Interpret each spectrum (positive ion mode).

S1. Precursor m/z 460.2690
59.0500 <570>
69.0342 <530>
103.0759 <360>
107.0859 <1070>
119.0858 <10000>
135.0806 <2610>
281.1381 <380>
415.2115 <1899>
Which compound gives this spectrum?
Neutral losses: C2H7N to 415.2115. Ranked ion formulas (unconfirmed): C26H38NO6+, score 0.70. Under C26H38NO6+: main product ions: 415.2115 C24H31O6+, 135.0806 C9H11O+, 119.0858 C9H11+, 107.0859 C8H11+, 69.0342 C4H5O+, 59.0500 C3H7O+. Energy setting: 27.5.

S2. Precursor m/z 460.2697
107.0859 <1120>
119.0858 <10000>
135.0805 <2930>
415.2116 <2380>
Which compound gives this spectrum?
Neutral losses: C2H7N to 415.2116. Ranked ion formulas (unconfirmed): C26H38NO6+, score 0.88. Under C26H38NO6+: main product ions: 415.2116 C24H31O6+, 135.0805 C9H11O+, 119.0858 C9H11+, 107.0859 C8H11+. Energy setting: 27.5.

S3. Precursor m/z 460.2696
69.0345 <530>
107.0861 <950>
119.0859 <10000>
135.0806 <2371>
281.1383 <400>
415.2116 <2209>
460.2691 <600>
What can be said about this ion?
Neutral losses: C2H7N to 415.2116. Ranked ion formulas (unconfirmed): C26H38NO6+, score 0.89. Under C26H38NO6+: fragment formulas: 415.2116 C24H31O6+, 281.1383 C15H21O5+, 135.0806 C9H11O+, 119.0859 C9H11+, 107.0861 C8H11+, 69.0345 C4H5O+. Energy setting: 27.5.

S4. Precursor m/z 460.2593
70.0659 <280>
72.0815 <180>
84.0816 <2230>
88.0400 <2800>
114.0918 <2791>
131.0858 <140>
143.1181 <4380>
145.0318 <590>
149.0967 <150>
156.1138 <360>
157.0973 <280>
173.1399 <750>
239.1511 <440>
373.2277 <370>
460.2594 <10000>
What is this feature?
By mass alone: 173.1399 C7H17N4O+, 157.0973 C7H13N2O2+, 156.1138 C7H14N3O+, 143.1181 C7H15N2O+, 114.0918 C6H12NO+, 88.0400 C3H6NO2+. Ranked ion formulas (unconfirmed): C20H38N5O5S+, score 0.13. Energy setting: 27.5.

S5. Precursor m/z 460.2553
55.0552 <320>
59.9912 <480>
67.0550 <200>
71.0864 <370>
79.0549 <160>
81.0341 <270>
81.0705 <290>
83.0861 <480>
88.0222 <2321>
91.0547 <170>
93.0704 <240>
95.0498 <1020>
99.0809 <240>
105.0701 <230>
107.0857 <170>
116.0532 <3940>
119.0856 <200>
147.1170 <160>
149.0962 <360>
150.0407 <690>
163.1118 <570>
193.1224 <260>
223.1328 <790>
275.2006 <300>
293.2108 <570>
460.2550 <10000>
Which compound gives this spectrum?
By mass alone: 163.1118 C11H15O+, 149.0962 C10H13O+, 119.0856 C9H11+, 105.0701 C8H9+, 99.0809 C6H11O+, 95.0498 C6H7O+, 93.0704 C7H9+, 83.0861 C6H11+, 81.0705 C6H9+, 81.0341 C5H5O+. Ranked ion formulas (unconfirmed): C23H42NO4S2+, score 0.11. Energy setting: 27.5.

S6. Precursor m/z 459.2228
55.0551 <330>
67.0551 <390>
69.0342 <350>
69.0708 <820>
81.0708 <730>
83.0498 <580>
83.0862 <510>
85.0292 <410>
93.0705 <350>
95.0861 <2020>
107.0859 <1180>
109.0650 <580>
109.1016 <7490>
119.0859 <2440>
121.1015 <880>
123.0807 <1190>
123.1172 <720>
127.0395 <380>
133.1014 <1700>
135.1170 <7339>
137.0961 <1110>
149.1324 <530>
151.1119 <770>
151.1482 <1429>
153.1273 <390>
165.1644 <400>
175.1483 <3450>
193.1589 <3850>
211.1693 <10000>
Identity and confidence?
[M+H]+ of C22H34O10; a weak lead is CC1=CC(=O)CC(C)(C)C1CCC(C)OC1OC(COC(=O)CC(=O)O)C(O)C(O)C1O or something close to it. Class: Fatty Acyls. Confidence 0.69. Energy setting: 27.5.
Ranked candidates for C22H34O10 [M+H]+: CC1=CC(=O)CC(C)(C)C1CCC(C)OC1OC(COC(=O)CC(=O)O)C(O)C(O)C1O, p=0.69; none of these, p=0.31
Peak assignments: m/z 211.1693 C13H23O2+; m/z 193.1589 C13H21O+; m/z 175.1483 C13H19+; m/z 165.1644 C12H21+; m/z 151.1482 C11H19+; m/z 151.1119 C10H15O+; m/z 149.1324 C11H17+; m/z 137.0961 C9H13O+; m/z 135.1170 C10H15+; m/z 133.1014 C10H13+; m/z 123.1172 C9H15+; m/z 123.0807 C8H11O+; m/z 121.1015 C9H13+; m/z 119.0859 C9H11+; m/z 109.1016 C8H13+; m/z 109.0650 C7H9O+; m/z 107.0859 C8H11+; m/z 95.0861 C7H11+; m/z 85.0292 C4H5O2+; m/z 83.0862 C6H11+; m/z 83.0498 C5H7O+; m/z 81.0708 C6H9+; m/z 69.0708 C5H9+

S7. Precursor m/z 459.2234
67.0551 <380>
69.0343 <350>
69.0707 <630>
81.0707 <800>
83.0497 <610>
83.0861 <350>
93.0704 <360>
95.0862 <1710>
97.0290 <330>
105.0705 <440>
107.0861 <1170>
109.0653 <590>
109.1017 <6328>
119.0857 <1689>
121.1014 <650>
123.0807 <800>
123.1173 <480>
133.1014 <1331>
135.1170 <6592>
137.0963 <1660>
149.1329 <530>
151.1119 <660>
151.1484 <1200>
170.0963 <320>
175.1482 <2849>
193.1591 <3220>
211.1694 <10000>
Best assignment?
[M+H]+ of C22H34O10; a weak lead is CC1=CC(=O)CC(C)(C)C1CCC(C)OC1OC(COC(=O)CC(=O)O)C(O)C(O)C1O or something close to it. Confidence 0.69. Energy setting: 27.5.
Ranked candidates for C22H34O10 [M+H]+: CC1=CC(=O)CC(C)(C)C1CCC(C)OC1OC(COC(=O)CC(=O)O)C(O)C(O)C1O, p=0.69; none of these, p=0.31
Peak assignments: m/z 211.1694 C13H23O2+; m/z 193.1591 C13H21O+; m/z 175.1482 C13H19+; m/z 151.1484 C11H19+; m/z 151.1119 C10H15O+; m/z 149.1329 C11H17+; m/z 137.0963 C9H13O+; m/z 135.1170 C10H15+; m/z 133.1014 C10H13+; m/z 123.1173 C9H15+; m/z 123.0807 C8H11O+; m/z 121.1014 C9H13+; m/z 119.0857 C9H11+; m/z 109.1017 C8H13+; m/z 109.0653 C7H9O+; m/z 107.0861 C8H11+; m/z 105.0705 C8H9+; m/z 95.0862 C7H11+; m/z 83.0497 C5H7O+; m/z 81.0707 C6H9+; m/z 69.0707 C5H9+

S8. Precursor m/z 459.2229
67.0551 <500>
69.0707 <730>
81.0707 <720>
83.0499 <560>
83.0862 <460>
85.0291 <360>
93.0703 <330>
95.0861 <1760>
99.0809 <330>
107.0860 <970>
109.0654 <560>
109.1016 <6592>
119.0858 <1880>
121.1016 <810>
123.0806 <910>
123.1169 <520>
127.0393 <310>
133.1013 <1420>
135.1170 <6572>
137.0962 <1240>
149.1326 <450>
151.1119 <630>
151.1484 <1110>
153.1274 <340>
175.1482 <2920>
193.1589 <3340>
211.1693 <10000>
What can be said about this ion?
[M+H]+ of C22H34O10; a weak lead is CC1=CC(=O)CC(C)(C)C1CCC(C)OC1OC(COC(=O)CC(=O)O)C(O)C(O)C1O or something close to it. Confidence 0.69. Energy setting: 27.5.
Ranked candidates for C22H34O10 [M+H]+: CC1=CC(=O)CC(C)(C)C1CCC(C)OC1OC(COC(=O)CC(=O)O)C(O)C(O)C1O, p=0.69; none of these, p=0.31
Peak assignments: m/z 211.1693 C13H23O2+; m/z 193.1589 C13H21O+; m/z 175.1482 C13H19+; m/z 151.1484 C11H19+; m/z 151.1119 C10H15O+; m/z 149.1326 C11H17+; m/z 137.0962 C9H13O+; m/z 135.1170 C10H15+; m/z 133.1013 C10H13+; m/z 123.1169 C9H15+; m/z 123.0806 C8H11O+; m/z 121.1016 C9H13+; m/z 119.0858 C9H11+; m/z 109.1016 C8H13+; m/z 109.0654 C7H9O+; m/z 107.0860 C8H11+; m/z 95.0861 C7H11+; m/z 83.0862 C6H11+; m/z 83.0499 C5H7O+; m/z 81.0707 C6H9+; m/z 69.0707 C5H9+; m/z 67.0551 C5H7+

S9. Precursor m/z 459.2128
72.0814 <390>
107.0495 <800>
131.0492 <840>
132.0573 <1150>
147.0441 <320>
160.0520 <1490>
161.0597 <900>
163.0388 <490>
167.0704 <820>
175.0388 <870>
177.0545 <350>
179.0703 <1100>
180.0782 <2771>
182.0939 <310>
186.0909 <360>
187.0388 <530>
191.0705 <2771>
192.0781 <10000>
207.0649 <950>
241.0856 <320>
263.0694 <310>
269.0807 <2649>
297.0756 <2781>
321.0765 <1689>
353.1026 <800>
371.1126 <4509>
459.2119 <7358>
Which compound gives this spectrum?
Best ion formula, uncertain: C24H31N2O7+. Confidence 0.69. Energy setting: 27.5.
Peak assignments: m/z 459.2119 C24H31N2O7+ precursor; m/z 371.1126 C20H19O7+ loss of C4H12N2; m/z 297.0756 C17H13O5+; m/z 269.0807 C16H13O4+; m/z 207.0649 C11H11O4+; m/z 192.0781 C11H12O3+•; m/z 191.0705 C11H11O3+; m/z 187.0388 C11H7O3+; m/z 180.0782 C10H12O3+•; m/z 179.0703 C10H11O3+; m/z 175.0388 C10H7O3+; m/z 167.0704 C9H11O3+; m/z 163.0388 C9H7O3+; m/z 161.0597 C10H9O2+; m/z 160.0520 C10H8O2+•; m/z 132.0573 C9H8O+•; m/z 131.0492 C9H7O+; m/z 107.0495 C7H7O+

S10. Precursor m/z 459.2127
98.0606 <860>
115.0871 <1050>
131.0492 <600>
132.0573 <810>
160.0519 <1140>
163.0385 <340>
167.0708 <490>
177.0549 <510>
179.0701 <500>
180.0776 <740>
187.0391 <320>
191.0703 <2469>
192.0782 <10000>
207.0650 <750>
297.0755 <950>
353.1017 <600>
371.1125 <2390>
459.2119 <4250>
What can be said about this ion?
Best ion formula, uncertain: C24H31N2O7+. Confidence 0.69. Energy setting: 27.5.
Peak assignments: m/z 459.2119 C24H31N2O7+ precursor; m/z 371.1125 C20H19O7+ loss of C4H12N2; m/z 297.0755 C17H13O5+; m/z 207.0650 C11H11O4+; m/z 192.0782 C11H12O3+•; m/z 191.0703 C11H11O3+; m/z 179.0701 C10H11O3+; m/z 177.0549 C10H9O3+; m/z 167.0708 C9H11O3+; m/z 160.0519 C10H8O2+•; m/z 131.0492 C9H7O+; m/z 115.0871 C5H11N2O+; m/z 98.0606 C5H8NO+

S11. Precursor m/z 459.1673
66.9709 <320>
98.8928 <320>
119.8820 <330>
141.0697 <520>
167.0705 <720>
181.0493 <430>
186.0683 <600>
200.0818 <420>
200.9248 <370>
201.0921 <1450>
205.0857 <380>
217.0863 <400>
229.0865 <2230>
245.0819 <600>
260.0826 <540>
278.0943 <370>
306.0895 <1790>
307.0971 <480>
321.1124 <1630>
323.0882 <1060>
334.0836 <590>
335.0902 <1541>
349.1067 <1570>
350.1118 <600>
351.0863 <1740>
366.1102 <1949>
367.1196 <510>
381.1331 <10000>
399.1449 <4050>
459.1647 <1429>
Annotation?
Best ion formula, uncertain: C24H27O9+. Confidence 0.58. Energy setting: 27.5.
Peak assignments: m/z 459.1647 C24H27O9+ precursor; m/z 399.1449 C22H23O7+ loss of C2H4O2; m/z 381.1331 C22H21O6+ loss of C2H6O3; m/z 367.1196 C21H19O6+ loss of C3H8O3; m/z 366.1102 C21H18O6+•; m/z 349.1067 C21H17O5+; m/z 321.1124 C20H17O4+; m/z 307.0971 C19H15O4+; m/z 306.0895 C19H14O4+•; m/z 245.0819 C14H13O4+; m/z 229.0865 C14H13O3+; m/z 217.0863 C13H13O3+; m/z 201.0921 C13H13O2+; m/z 181.0493 C9H9O4+; m/z 167.0705 C9H11O3+; m/z 141.0697 C11H9+

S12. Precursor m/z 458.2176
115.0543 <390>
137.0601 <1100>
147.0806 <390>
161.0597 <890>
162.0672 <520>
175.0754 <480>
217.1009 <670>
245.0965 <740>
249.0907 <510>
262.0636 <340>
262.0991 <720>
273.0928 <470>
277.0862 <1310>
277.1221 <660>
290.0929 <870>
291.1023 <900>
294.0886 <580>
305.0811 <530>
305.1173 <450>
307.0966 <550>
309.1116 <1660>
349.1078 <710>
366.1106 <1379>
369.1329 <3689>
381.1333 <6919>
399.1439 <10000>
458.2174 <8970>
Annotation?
C25H32NO7+; most likely C25H32NO7 as [M]+. No structure assigned. Confidence 0.74. Energy setting: 27.5.
Ranked candidates for C25H32NO7 [M]+: COc1cc(C2Oc3c(OC)cc(C=CC(=O)OCC[N+](C)(C)C)cc3C2CO)ccc1O (in silico), p=0.11; none of these, p=0.89
Peak assignments: m/z 458.2174 C25H32NO7+ precursor; m/z 399.1439 C22H23O7+ loss of C3H9N; m/z 381.1333 C22H21O6+ loss of C3H11NO; m/z 369.1329 C21H21O6+ loss of C4H11NO; m/z 309.1116 C19H17O4+; m/z 277.1221 C19H17O2+; m/z 249.0907 C17H13O2+; m/z 245.0965 C18H13O+; m/z 217.1009 C17H13+; m/z 175.0754 C11H11O2+; m/z 161.0597 C10H9O2+; m/z 137.0601 C8H9O2+

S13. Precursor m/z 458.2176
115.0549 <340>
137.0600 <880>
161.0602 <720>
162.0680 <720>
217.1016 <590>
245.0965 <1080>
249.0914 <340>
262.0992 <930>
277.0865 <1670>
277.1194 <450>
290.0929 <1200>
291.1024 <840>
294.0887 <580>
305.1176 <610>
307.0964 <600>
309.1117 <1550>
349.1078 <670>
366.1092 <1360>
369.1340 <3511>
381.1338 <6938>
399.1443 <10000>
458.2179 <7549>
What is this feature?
C25H32NO7+; most likely C25H32NO7 as [M]+. No structure assigned. Confidence 0.74. Energy setting: 27.5.
Ranked candidates for C25H32NO7 [M]+: COc1cc(C2Oc3c(OC)cc(C=CC(=O)OCC[N+](C)(C)C)cc3C2CO)ccc1O (in silico), p=0.11; none of these, p=0.89
Peak assignments: m/z 458.2179 C25H32NO7+ precursor; m/z 399.1443 C22H23O7+ loss of C3H9N; m/z 381.1338 C22H21O6+ loss of C3H11NO; m/z 369.1340 C21H21O6+ loss of C4H11NO; m/z 309.1117 C19H17O4+; m/z 245.0965 C18H13O+; m/z 217.1016 C17H13+; m/z 161.0602 C10H9O2+; m/z 137.0600 C8H9O2+

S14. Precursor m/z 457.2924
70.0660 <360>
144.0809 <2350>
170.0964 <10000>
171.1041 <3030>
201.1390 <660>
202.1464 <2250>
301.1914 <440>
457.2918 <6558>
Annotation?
By mass alone: 170.0964 C12H12N+, 144.0809 C10H10N+. Energy setting: 27.5.

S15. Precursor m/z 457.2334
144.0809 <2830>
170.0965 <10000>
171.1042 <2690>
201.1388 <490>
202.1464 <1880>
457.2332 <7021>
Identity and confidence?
Ranked ion formulas (unconfirmed): C25H33N2O6+, score 0.77. The first would be C25H32N2O6 as [M+H]+. Under C25H33N2O6+: assigned ions: 201.1388 C13H17N2+, 170.0965 C12H12N+, 144.0809 C10H10N+. Energy setting: 27.5.

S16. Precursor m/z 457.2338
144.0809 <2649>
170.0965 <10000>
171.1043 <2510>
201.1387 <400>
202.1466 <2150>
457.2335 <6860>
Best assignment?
Ranked ion formulas (unconfirmed): C25H33N2O6+, score 0.78. The first would be C25H32N2O6 as [M+H]+. Under C25H33N2O6+: fragment formulas: 201.1387 C13H17N2+, 170.0965 C12H12N+, 144.0809 C10H10N+. Energy setting: 27.5.

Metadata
Source given for the study: Selaginella moellendorffii
Acquired on: Q Exactive
Project: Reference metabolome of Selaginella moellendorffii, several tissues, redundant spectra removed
